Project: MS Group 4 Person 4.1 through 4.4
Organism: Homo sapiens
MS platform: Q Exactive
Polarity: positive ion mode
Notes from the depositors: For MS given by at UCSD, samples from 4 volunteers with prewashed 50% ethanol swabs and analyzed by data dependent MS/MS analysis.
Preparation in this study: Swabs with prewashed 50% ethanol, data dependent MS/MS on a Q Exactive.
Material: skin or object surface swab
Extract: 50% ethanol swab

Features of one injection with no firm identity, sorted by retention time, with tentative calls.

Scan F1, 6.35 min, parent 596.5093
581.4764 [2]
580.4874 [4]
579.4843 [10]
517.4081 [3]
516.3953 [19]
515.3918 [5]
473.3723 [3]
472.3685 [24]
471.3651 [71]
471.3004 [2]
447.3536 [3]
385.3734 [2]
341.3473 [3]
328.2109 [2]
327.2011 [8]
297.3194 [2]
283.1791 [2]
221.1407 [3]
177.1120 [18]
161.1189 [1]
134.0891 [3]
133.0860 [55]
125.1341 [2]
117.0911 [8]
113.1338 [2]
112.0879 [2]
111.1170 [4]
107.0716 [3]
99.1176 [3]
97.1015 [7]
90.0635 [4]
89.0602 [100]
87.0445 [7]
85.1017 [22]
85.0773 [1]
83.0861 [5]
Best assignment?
[M+NH4]+ of C32H66O8; a weak lead is CCCCCCCCCCCCCCCCCCOCCOCCOCCOCCOCCOCCOCCO or something close to it. Class: Organooxygen compounds.
Ranked candidates for C32H66O8 [M+NH4]+: 0.66 CCCCCCCCCCCCCCCCCCOCCOCCOCCOCCOCCOCCOCCO | 0.34 none of these
Annotated peaks: m/z 579.4843 C32H67O8+ loss of NH3 | m/z 327.2011 C14H31O8+ | m/z 117.0911 C6H13O2+ | m/z 111.1170 C8H15+ | m/z 97.1015 C7H13+ | m/z 87.0445 C4H7O2+ | m/z 85.1017 C6H13+ | m/z 83.0861 C6H11+

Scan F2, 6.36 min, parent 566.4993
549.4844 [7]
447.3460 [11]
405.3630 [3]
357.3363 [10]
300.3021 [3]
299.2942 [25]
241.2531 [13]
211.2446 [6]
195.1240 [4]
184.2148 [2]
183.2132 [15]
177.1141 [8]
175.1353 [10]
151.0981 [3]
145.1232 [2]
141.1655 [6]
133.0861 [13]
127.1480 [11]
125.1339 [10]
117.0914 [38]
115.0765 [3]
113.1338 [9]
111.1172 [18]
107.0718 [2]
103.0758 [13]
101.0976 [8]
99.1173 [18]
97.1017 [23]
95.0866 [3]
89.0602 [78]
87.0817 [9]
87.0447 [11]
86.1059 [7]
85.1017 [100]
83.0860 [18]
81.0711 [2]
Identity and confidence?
C31H68NO7+; most likely C31H64O7 as [M+NH4]+. No structure assigned.
Annotated peaks: m/z 299.2942 C19H39O2+ | m/z 241.2531 C16H33O+ | m/z 127.1480 C9H19+ | m/z 117.0914 C6H13O2+ | m/z 111.1172 C8H15+ | m/z 103.0758 C5H11O2+ | m/z 99.1173 C7H15+ | m/z 97.1017 C7H13+ | m/z 87.0447 C4H7O2+ | m/z 85.1017 C6H13+ | m/z 83.0860 C6H11+

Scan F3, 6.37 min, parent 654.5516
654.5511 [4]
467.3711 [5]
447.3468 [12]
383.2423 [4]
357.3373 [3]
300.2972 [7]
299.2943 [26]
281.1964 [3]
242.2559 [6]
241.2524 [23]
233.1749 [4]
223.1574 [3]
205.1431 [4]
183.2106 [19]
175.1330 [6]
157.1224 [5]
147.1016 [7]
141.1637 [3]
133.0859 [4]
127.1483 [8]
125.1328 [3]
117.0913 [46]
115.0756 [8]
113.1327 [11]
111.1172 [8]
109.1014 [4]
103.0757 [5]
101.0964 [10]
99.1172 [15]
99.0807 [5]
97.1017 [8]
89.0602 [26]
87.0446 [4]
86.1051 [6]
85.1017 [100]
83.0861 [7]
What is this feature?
C35H76NO9+; most likely C35H72O9 as [M+NH4]+. No structure assigned. Class: Organooxygen compounds.
Ranked candidates for C35H72O9 [M+NH4]+: 0.12 CCCCCCCCCCCCCCOCC(C)OCC(C)OCC(C)OCC(C)OCC(C)OCCOCCOCCO | 0.05 CCCCCCCCCCCCCOCC(C)OCC(C)OCC(C)OCC(C)OCC(C)OCC(C)OCCOCCO | 0.83 none of these
Annotated peaks: m/z 654.5511 precursor | m/z 299.2943 C19H39O2+ | m/z 241.2524 C16H33O+ | m/z 233.1749 C12H25O4+ | m/z 183.2106 C13H27+ | m/z 175.1330 C9H19O3+ | m/z 157.1224 C9H17O2+ | m/z 147.1016 C7H15O3+ | m/z 127.1483 C9H19+ | m/z 117.0913 C6H13O2+ | m/z 115.0756 C6H11O2+ | m/z 113.1327 C8H17+ | m/z 111.1172 C8H15+ | m/z 109.1014 C8H13+ | m/z 103.0757 C5H11O2+ | m/z 101.0964 C6H13O+ | m/z 99.1172 C7H15+ | m/z 99.0807 C6H11O+ | m/z 97.1017 C7H13+ | m/z 87.0446 C4H7O2+ | m/z 85.1017 C6H13+ | m/z 83.0861 C6H11+

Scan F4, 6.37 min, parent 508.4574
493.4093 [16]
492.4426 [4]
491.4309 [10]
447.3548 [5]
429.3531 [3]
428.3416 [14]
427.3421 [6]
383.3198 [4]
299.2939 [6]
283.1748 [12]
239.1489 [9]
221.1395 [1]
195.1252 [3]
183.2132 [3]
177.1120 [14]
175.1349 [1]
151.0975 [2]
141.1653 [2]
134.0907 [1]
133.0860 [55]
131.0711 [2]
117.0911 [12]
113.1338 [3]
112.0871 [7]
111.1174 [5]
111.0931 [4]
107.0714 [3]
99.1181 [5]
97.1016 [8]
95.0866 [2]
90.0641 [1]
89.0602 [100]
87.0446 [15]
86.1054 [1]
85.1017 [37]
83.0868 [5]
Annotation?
C28H62NO6+; most likely C28H58O6 as [M+NH4]+. No structure assigned.
Ranked candidates for C28H58O6 [M+NH4]+: 0.35 2-[2-[2-[2-(2-octadecoxyethoxy)ethoxy]ethoxy]ethoxy]ethanol, CCCCCCCCCCCCCCCCCCOCCOCCOCCOCCOCCO | 0.65 none of these
Annotated peaks: m/z 491.4309 C28H59O6+ loss of NH3 | m/z 239.1489 C10H23O6+ | m/z 117.0911 C6H13O2+ | m/z 111.1174 C8H15+ | m/z 97.1016 C7H13+ | m/z 87.0446 C4H7O2+ | m/z 85.1017 C6H13+

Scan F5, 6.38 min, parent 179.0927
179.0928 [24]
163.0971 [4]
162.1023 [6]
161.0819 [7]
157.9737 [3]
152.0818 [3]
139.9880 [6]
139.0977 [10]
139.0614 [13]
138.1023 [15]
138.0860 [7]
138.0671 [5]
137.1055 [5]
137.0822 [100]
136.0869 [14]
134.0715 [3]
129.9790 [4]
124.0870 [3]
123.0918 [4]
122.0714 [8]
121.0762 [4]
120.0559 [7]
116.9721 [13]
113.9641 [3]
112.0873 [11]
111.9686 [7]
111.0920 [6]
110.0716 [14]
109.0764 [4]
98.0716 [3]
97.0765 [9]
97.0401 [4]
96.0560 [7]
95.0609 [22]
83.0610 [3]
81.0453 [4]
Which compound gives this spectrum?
C8H11N4O+; most likely C8H10N4O as [M+H]+. No structure assigned.
Annotated peaks: m/z 179.0928 precursor | m/z 161.0819 C8H9N4+ loss of H2O | m/z 139.0614 C5H7N4O+ loss of C3H4 | m/z 138.0671 C6H8N3O+ loss of C2H3N | m/z 137.0822 C6H9N4+ loss of C2H2O | m/z 136.0869 C7H10N3+ loss of HNCO | m/z 122.0714 C6H8N3+ loss of C2H3NO | m/z 120.0559 C6H6N3+ loss of C2H5NO | m/z 112.0873 C5H10N3+ loss of C3HNO | m/z 111.0920 C6H11N2+ loss of C2N2O | m/z 110.0716 C5H8N3+ loss of C3H3NO | m/z 97.0765 C5H9N2+ loss of C3H2N2O | m/z 97.0401 C4H5N2O+ loss of C4H6N2 | m/z 96.0560 C4H6N3+ loss of C4H5NO | m/z 95.0609 C5H7N2+ loss of C3H4N2O

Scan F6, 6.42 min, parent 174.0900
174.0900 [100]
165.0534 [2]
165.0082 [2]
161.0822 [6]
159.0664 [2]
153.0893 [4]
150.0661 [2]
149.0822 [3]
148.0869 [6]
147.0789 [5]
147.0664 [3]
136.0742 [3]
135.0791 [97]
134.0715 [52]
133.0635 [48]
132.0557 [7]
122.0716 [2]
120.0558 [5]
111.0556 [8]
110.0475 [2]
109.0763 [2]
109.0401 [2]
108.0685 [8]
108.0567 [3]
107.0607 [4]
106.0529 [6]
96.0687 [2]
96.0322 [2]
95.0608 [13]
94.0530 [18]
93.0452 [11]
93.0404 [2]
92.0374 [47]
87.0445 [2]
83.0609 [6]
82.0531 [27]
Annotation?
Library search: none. No formula scored well. By mass alone: 161.0822 C8H9N4+, 134.0715 C7H8N3+, 132.0557 C7H6N3+, 120.0558 C6H6N3+, 95.0608 C5H7N2+.

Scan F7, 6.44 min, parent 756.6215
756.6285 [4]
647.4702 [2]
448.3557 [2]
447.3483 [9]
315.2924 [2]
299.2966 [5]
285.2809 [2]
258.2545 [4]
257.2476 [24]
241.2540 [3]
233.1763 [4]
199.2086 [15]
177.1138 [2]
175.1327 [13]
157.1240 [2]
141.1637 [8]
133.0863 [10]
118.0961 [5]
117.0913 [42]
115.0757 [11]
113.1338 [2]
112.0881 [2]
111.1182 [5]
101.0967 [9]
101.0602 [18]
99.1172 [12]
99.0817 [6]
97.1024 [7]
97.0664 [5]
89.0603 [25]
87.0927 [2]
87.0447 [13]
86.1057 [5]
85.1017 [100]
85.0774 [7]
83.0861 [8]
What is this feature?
C40H86NO11+; most likely C40H82O11 as [M+NH4]+. No structure assigned. A better scan would help confirm this.
Annotated peaks: m/z 756.6285 precursor | m/z 257.2476 C16H33O2+ | m/z 175.1327 C9H19O3+ | m/z 141.1637 C10H21+ | m/z 117.0913 C6H13O2+ | m/z 115.0757 C6H11O2+ | m/z 101.0967 C6H13O+ | m/z 101.0602 C5H9O2+ | m/z 99.1172 C7H15+ | m/z 87.0447 C4H7O2+ | m/z 85.1017 C6H13+ | m/z 83.0861 C6H11+

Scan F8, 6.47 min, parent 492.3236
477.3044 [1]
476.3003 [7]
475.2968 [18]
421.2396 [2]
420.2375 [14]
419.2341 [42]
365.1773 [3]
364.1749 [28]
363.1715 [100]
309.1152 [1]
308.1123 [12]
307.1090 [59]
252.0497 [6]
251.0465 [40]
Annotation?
Tentatively bis(2,4-ditert-butylphenyl) hydrogen phosphate, CC(C)(C)c1ccc(OP(=O)(O)Oc2ccc(C(C)(C)C)cc2C(C)(C)C)c(C(C)(C)C)c1 (C28H43O4P, [M+NH4]+). Class: Organic phosphoric acids and derivatives.
Ranked candidates for C28H43O4P [M+NH4]+: 0.64 bis(2,4-ditert-butylphenyl) hydrogen phosphate, CC(C)(C)c1ccc(OP(=O)(O)Oc2ccc(C(C)(C)C)cc2C(C)(C)C)c(C(C)(C)C)c1 | 0.04 bis(2,6-ditert-butylphenyl) hydrogen phosphate, CC(C)(C)c1cccc(C(C)(C)C)c1OP(=O)(O)Oc1c(C(C)(C)C)cccc1C(C)(C)C | 0.03 bis(3,5-ditert-butylphenyl) hydrogen phosphate, CC(C)(C)c1cc(OP(=O)(O)Oc2cc(C(C)(C)C)cc(C(C)(C)C)c2)cc(C(C)(C)C)c1 | 0.29 none of these
Annotated peaks: m/z 475.2968 C28H44O4P+ loss of NH3 | m/z 419.2341 C24H36O4P+ loss of C4H11N | m/z 363.1715 C20H28O4P+ | m/z 307.1090 C16H20O4P+ | m/z 251.0465 C12H12O4P+

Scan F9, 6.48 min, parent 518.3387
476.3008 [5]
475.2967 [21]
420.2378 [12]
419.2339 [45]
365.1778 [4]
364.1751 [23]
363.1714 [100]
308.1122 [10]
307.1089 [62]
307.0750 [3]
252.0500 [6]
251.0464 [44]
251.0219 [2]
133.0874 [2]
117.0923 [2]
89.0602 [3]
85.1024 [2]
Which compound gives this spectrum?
Ion formula probably C30H49NO4P+.
Annotated peaks: m/z 475.2967 C28H44O4P+ loss of C2H5N | m/z 419.2339 C24H36O4P+ loss of C6H13N | m/z 363.1714 C20H28O4P+ | m/z 307.1089 C16H20O4P+ | m/z 251.0464 C12H12O4P+

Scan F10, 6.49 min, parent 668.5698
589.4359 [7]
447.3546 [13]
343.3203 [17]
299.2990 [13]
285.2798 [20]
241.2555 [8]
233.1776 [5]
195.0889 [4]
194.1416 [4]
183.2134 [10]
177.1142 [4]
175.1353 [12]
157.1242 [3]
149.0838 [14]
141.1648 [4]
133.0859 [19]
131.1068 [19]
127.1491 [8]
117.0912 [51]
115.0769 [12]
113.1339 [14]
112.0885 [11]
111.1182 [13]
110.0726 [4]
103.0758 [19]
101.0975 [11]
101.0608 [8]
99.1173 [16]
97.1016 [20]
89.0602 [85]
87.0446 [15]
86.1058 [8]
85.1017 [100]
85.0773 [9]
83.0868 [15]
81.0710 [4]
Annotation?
Ion formula probably C36H78NO9+.
Ranked candidates for C36H74O9 [M+NH4]+: 0.12 CCCCCCCCCCCCOCC(C)OCC(C)OCC(C)OCC(C)OCC(C)OCC(C)OCC(C)OCC(C)O (in silico) | 0.88 none of these
Annotated peaks: m/z 343.3203 C21H43O3+ | m/z 285.2798 C18H37O2+ | m/z 175.1353 C12H17N+• | m/z 141.1648 C10H21+ | m/z 131.1068 C7H15O2+ | m/z 127.1491 C9H19+ | m/z 117.0912 C6H13O2+ | m/z 103.0758 C5H11O2+ | m/z 99.1173 C7H15+ | m/z 97.1016 C7H13+ | m/z 87.0446 C4H7O2+ | m/z 85.1017 C6H13+

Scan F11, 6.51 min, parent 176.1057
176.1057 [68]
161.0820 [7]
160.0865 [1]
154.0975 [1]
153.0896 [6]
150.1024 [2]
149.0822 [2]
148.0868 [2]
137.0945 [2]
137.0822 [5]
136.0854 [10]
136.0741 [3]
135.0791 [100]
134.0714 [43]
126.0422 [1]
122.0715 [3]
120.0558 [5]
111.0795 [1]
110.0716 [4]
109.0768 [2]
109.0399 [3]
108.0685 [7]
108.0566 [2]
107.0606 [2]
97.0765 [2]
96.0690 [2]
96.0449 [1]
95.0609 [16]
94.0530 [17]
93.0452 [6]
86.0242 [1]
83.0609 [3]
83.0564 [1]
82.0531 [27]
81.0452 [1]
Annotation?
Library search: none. No formula scored well. By mass alone: 134.0714 C7H8N3+.

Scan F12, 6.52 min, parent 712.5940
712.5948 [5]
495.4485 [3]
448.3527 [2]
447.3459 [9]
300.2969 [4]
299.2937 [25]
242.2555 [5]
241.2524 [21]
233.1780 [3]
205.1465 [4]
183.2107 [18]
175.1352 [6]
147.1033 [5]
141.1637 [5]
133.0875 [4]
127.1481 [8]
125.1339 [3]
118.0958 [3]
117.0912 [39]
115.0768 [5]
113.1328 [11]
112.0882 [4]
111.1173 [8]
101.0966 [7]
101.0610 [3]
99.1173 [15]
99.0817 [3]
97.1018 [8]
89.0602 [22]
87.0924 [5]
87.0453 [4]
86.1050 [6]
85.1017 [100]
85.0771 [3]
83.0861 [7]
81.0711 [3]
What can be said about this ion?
Ion formula probably C38H82NO10+. A better scan would help confirm this.
Annotated peaks: m/z 712.5948 precursor | m/z 299.2937 C19H39O2+ | m/z 241.2524 C16H33O+ | m/z 183.2107 C13H27+ | m/z 141.1637 C10H21+ | m/z 127.1481 C9H19+ | m/z 117.0912 C6H13O2+ | m/z 113.1328 C8H17+ | m/z 111.1173 C8H15+ | m/z 101.0966 C6H13O+ | m/z 99.1173 C7H15+ | m/z 97.1018 C7H13+ | m/z 85.1017 C6H13+ | m/z 83.0861 C6H11+

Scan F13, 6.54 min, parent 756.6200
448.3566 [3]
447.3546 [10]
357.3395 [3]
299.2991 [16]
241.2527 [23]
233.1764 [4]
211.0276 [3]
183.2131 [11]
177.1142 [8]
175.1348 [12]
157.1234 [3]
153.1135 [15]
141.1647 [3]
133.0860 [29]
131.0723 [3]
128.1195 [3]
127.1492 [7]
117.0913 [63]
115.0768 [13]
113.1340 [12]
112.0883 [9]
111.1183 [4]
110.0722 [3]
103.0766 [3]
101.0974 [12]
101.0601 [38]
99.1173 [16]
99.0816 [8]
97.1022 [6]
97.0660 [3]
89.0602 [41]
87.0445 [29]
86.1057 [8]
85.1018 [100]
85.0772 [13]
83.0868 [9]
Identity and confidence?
Ion formula probably C40H86NO11+. A better scan would help confirm this.
Ranked candidates for C40H82O11 [M+NH4]+: 0.20 CCCCCCCCCCOCCOCCOCCOCCOCCOCCOCCOCCOCCOCCOCCCCCCCCCC | 0.04 CCCCCCCCCCCCCCCCCCCCOCCOCCOCCOCCOCCOCCOCCOCCOCCOCCO (in silico) | 0.76 none of these
Annotated peaks: m/z 241.2527 C16H33O+ | m/z 175.1348 C12H17N+• | m/z 127.1492 C9H19+ | m/z 117.0913 C6H13O2+ | m/z 101.0601 C5H9O2+ | m/z 99.1173 C7H15+ | m/z 97.1022 C7H13+ | m/z 87.0445 C4H7O2+ | m/z 85.1018 C6H13+

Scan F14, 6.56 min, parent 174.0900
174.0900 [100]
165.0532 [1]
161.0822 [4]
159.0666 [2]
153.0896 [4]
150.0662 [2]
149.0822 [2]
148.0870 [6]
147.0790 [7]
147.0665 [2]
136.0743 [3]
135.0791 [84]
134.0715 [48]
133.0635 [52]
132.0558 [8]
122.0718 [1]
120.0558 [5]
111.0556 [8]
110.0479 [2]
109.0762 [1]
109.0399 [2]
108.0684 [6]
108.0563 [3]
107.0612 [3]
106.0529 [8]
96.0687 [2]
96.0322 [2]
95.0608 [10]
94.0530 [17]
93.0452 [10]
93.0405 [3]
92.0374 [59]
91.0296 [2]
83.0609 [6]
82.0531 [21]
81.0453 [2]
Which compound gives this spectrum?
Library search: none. No formula scored well. By mass alone: 161.0822 C8H9N4+, 134.0715 C7H8N3+, 132.0558 C7H6N3+, 120.0558 C6H6N3+.

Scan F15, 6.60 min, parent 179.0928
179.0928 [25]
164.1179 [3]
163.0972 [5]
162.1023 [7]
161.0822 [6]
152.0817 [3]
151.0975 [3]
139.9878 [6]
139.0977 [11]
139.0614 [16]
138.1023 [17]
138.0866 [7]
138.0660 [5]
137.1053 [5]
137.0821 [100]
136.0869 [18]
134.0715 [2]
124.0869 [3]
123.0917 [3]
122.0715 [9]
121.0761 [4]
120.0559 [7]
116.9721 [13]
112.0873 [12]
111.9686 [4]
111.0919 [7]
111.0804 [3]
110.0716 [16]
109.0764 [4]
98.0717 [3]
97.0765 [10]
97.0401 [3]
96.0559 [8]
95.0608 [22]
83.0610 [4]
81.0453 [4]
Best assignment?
C8H11N4O+; most likely C8H10N4O as [M+H]+. No structure assigned.
Annotated peaks: m/z 179.0928 precursor | m/z 161.0822 C8H9N4+ loss of H2O | m/z 139.0614 C5H7N4O+ loss of C3H4 | m/z 138.0660 C6H8N3O+ loss of C2H3N | m/z 137.0821 C6H9N4+ loss of C2H2O | m/z 136.0869 C7H10N3+ loss of HNCO | m/z 122.0715 C6H8N3+ loss of C2H3NO | m/z 121.0761 C7H9N2+ loss of CH2N2O | m/z 120.0559 C6H6N3+ loss of C2H5NO | m/z 112.0873 C5H10N3+ loss of C3HNO | m/z 111.0919 C6H11N2+ loss of C2N2O | m/z 110.0716 C5H8N3+ loss of C3H3NO | m/z 97.0765 C5H9N2+ loss of C3H2N2O | m/z 96.0559 C4H6N3+ loss of C4H5NO | m/z 95.0608 C5H7N2+ loss of C3H4N2O | m/z 81.0453 C4H5N2+ loss of C4H6N2O

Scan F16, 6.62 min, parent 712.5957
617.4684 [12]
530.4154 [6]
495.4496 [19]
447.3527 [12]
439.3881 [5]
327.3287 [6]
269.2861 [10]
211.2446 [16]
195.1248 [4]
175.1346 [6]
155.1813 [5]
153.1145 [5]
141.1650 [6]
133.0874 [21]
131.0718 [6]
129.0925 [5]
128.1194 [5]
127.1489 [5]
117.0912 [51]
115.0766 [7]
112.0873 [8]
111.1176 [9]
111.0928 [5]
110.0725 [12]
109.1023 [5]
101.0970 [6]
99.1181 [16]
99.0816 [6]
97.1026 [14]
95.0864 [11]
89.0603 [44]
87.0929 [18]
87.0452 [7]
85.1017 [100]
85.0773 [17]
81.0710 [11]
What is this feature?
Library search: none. No formula scored well. By mass alone: 117.0912 C6H13O2+, 89.0603 C4H9O2+, 85.1017 C6H13+. Possible markers: 89.0603 (polyethylene glycol unit).
